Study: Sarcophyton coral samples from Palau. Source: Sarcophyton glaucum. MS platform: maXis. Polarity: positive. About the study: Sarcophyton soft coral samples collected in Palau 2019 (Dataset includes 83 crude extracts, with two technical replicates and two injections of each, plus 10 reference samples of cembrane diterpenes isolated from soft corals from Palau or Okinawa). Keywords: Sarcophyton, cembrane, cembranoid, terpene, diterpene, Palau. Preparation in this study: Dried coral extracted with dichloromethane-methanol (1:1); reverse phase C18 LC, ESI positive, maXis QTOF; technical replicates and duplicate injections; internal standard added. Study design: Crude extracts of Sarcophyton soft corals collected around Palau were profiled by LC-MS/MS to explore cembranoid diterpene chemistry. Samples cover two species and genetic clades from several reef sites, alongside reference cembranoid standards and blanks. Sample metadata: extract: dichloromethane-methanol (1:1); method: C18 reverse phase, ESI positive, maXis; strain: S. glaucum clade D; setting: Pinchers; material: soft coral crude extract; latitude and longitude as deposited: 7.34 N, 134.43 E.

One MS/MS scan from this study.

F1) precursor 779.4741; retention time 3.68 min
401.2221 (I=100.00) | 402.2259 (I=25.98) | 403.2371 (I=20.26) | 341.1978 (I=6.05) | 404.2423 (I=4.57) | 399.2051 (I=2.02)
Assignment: Best ion formula, uncertain: C44H68NaO10+. This scan alone may not settle the call.
